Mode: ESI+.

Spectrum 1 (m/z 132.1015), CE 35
86.097 100 C5H12N+
90.055 92 C3H8NO2+
Assignment: Ion C6H14NO2+, likely [M+H]+ of C6H13NO2; structure open. Likely class: Carboxylic acids and derivatives. A better scan would help confirm this. Estimated probability 0.80. The spectrum may be mixed. Retention time: 1190 s.
Ranked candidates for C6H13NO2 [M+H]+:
2-[methyl(propan-2-yl)amino]acetic acid, CC(C)N(C)CC(=O)O: 11%
2-(propan-2-ylamino)propanoic acid, CC(C)NC(C)C(=O)O: 7%
Isoleucine, CCC(C)C(N)C(=O)O: 4%
not listed: 78%

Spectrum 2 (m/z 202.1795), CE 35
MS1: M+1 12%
51.118 3
62.061 7 C2H8NO+
62.794 3
101.612 3
102.091 38 C5H12NO+
202.180 100 C11H24NO2+ precursor
Assignment: Likely 4-Hydroxy-1-(2-hydroxyethyl)-2,2,6,6-tetramethylpiperidine, CC1(C)CC(O)CC(C)(C)N1CCO or a close isomer (C11H23NO2, [M+H]+). Estimated probability 0.74. Retention time: 1183 s.
Ranked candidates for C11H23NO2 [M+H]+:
4-Hydroxy-1-(2-hydroxyethyl)-2,2,6,6-tetramethylpiperidine, CC1(C)CC(O)CC(C)(C)N1CCO: 35%
not listed: 65%

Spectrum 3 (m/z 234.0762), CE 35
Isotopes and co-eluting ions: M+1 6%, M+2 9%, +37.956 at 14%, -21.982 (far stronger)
77.044 8
77.048 6
111.045 14 C6H7O2+
112.074 11 C4H11NNaO+
129.055 8 C6H9O3+
144.993 100 C3H6NaO3S+
155.070 19
173.081 22
217.107 24
234.077 28 C7H17NNaO4S+ precursor
Assignment: [M+Na]+ of C7H17NO4S; best candidate, uncertain: C[N+](C)(CCO)CCCS(=O)(=O)[O-]. Likely class: Organic sulfonic acids and derivatives. Estimated probability 0.58. Retention time: 1193 s.
Ranked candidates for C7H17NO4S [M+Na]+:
C[N+](C)(CCO)CCCS(=O)(=O)[O-]: 58%
not listed: 42%

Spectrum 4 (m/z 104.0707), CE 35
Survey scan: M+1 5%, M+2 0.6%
57.034 21 C3H5O+
58.066 36 C3H8N+
76.077 9 C3H10NO+
86.060 98 C4H8NO+
87.045 19 C4H7O2+
104.071 100 C4H10NO2+ precursor
Assignment: Tentatively 3-aminoisobutanoic acid, CC(CN)C(=O)O or a related isomer (C4H9NO2, [M+H]+). Estimated probability 0.57. Retention time: 1186 s.
Ranked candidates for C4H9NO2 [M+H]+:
3-aminoisobutanoic acid, CC(CN)C(=O)O: 28%
not listed: 72%

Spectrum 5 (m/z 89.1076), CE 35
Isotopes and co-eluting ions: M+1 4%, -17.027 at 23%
51.043 1
71.935 2
72.045 3
72.081 100 C4H10N+
Assignment: [M+H]+ of C4H12N2, probably Putrescine, NCCCCN. Likely class: Organonitrogen compounds. A better scan would help confirm this. Estimated probability 0.85. Retention time: 1179 s.
Ranked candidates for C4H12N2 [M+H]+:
Putrescine, NCCCCN: 85%
not listed: 15%

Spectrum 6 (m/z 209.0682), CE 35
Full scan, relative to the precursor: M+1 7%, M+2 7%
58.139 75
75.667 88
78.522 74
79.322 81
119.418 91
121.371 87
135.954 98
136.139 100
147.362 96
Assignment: Ion formula C8H14KN2O2+; adduct and structure open. This ion alone may not settle the call. Some main peaks are unassigned, so the spectrum may be mixed. Retention time: 1204 s.

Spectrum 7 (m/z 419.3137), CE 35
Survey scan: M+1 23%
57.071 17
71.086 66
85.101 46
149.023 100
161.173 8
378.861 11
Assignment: Ranked ion formulas (unconfirmed): C26H43O4+ (82% of fragment height). Assuming C26H43O4+: assigned ions: 149.023 C8H5O3+, 85.101 C6H13+, 71.086 C5H11+, 57.071 C4H9+. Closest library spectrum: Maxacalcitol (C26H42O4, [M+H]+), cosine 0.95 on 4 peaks; too weak to name it. Retention time: 1200 s.

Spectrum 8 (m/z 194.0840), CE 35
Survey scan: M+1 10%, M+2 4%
59.050 2
71.073 3
72.081 55 C4H10N+
123.011 32 C3H7O3S+
135.044 10
135.113 2
141.021 7
147.080 7
166.000 2
194.084 100 C7H16NO3S+ precursor
Assignment: Tentative composition C7H16NO3S+. Estimated probability 0.77. Retention time: 1197 s.

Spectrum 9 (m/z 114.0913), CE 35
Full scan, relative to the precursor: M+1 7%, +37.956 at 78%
70.066 100 C4H8N+
74.211 18
88.076 40 C4H10NO+
91.288 26
Assignment: Ion C6H12NO+, likely [M+H]+ of C6H11NO; structure open. Estimated probability 0.86. Retention time: 1207 s.
Ranked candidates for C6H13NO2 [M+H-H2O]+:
4-(2-Hydroxyethyl)morpholine, OCCN1CCOCC1: 16%
not listed: 84%

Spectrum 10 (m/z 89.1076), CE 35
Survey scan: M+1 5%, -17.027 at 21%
69.040 2
72.045 4
72.081 100 C4H10N+
Assignment: [M+H]+ of C4H12N2, probably Putrescine, NCCCCN. Likely class: Organonitrogen compounds. Estimated probability 0.90. Retention time: 1204 s.
Ranked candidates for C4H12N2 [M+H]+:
Putrescine, NCCCCN: 90%
not listed: 10%

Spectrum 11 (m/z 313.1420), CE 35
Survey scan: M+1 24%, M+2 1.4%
91.005 2
91.054 100 C7H7+
91.078 2
130.175 2
144.927 3
149.023 39 C8H5O3+
167.034 2
178.856 2
193.134 5
221.128 4
241.207 2
264.315 2
268.866 2
286.878 6
Assignment: Likely Benzyl butyl phthalate, CCCCOC(=O)c1ccccc1C(=O)OCc1ccccc1 or a close isomer (C19H20O4, [M+H]+). Likely class: Benzene and substituted derivatives. Estimated probability 0.85. Retention time: 1197 s.
Ranked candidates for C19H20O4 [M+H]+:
Benzyl butyl phthalate, CCCCOC(=O)c1ccccc1C(=O)OCc1ccccc1: 85%
not listed: 15%

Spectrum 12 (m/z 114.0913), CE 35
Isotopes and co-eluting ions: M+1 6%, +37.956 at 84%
61.948 21
65.815 20
70.066 100 C4H8N+
80.496 21
82.603 17
88.076 38 C4H10NO+
89.353 19
Assignment: Ion C6H12NO+, likely [M+H]+ of C6H11NO; structure open. Estimated probability 0.72. Retention time: 1183 s.
Ranked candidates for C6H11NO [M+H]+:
2,4,5-trimethyl-2,5-dihydro-1,3-oxazole, CC1=NC(C)OC1C: 26%
not listed: 74%

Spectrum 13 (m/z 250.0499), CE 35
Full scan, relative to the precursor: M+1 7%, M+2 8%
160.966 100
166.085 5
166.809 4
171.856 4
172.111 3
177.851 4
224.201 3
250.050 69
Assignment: Reads as inorganic or metal-containing ion. Estimated probability 0.65. Retention time: 1187 s.

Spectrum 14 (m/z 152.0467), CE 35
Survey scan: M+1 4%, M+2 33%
58.066 9 C3H8N+
59.050 5 C3H7O+
59.074 7
72.899 4
73.065 6 C4H9O+
89.060 5 C4H9O2+
102.066 4
152.047 100 C5H11ClNO2+ precursor
Assignment: Tentative composition C5H11ClNO2+. Estimated probability 0.54. Retention time: 1190 s.
Ranked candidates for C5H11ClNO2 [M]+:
C[N+](C)(C)CC(=O)OCl (in silico): 17%
not listed: 83%

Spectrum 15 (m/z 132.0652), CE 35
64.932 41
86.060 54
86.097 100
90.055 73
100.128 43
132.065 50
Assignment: Ion C5H10NO3+, likely [M+H]+ of C5H9NO3; structure open. Some main peaks are unassigned, so the spectrum may be mixed. The spectrum may be mixed. Retention time: 1207 s.

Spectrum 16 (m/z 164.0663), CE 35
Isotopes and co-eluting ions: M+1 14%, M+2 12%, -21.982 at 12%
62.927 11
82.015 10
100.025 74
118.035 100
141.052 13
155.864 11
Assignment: Likely magnesium adduct ion: MgC6H10N3O+. Estimated probability 0.65. Retention time: 1190 s.

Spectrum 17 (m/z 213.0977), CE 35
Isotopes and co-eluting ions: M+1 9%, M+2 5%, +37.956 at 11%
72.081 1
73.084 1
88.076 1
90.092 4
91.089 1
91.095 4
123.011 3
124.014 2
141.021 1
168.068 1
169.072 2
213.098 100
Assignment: Ion formula C7H18NO4S+; adduct and structure open. Likely class: Organic sulfonic acids and derivatives. What was isolated is the M+1 isotope of that ion. Estimated probability 0.98. Retention time: 1197 s.

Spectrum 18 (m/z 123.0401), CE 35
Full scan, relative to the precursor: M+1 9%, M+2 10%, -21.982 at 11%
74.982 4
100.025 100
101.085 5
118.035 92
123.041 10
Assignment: Likely magnesium adduct ion: MgC4H7N2O+. A better scan would help confirm this. Estimated probability 0.88. Retention time: 1200 s.

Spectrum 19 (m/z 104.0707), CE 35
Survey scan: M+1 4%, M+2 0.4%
57.034 14 C3H5O+
58.066 21 C3H8N+
85.991 6
86.060 100 C4H8NO+
87.044 6 C4H7O2+
91.867 6
104.071 67 C4H10NO2+ precursor
Assignment: [M+H]+ of C4H9NO2; best candidate, uncertain: 3-aminoisobutanoic acid, CC(CN)C(=O)O. Estimated probability 0.62. Retention time: 1211 s.
Ranked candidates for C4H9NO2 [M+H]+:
3-aminoisobutanoic acid, CC(CN)C(=O)O: 62%
not listed: 38%

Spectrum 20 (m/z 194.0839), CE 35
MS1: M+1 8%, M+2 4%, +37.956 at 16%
58.066 2
71.073 4
72.081 46 C4H10N+
123.011 28 C3H7O3S+
135.044 8
141.021 3
147.080 7
148.111 2
177.090 2
194.084 100 C7H16NO3S+ precursor
Assignment: Tentative composition C7H16NO3S+. Estimated probability 0.77. Retention time: 1172 s.

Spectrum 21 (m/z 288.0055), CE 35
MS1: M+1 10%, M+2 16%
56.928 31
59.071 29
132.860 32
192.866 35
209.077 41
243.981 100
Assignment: Reads as inorganic or metal-containing ion. Estimated probability 0.65. Retention time: 1180 s.

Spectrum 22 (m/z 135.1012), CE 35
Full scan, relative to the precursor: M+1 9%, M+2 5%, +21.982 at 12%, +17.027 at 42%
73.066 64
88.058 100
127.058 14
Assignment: Tentative composition C6H15O3+. Some main peaks are unassigned, so the spectrum may be mixed. Retention time: 1176 s.

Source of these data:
Organism or sample type: Mus musculus
Mass spectrometer: Thermo Q Exactive Orbitrap
Material: fetal brain
Treatment: 13C-glucose infusion of dam for 3 hours
Time: embryonic day 18
Genotype: wild type dam
Health: normal pregnancy (euglycemic)
Run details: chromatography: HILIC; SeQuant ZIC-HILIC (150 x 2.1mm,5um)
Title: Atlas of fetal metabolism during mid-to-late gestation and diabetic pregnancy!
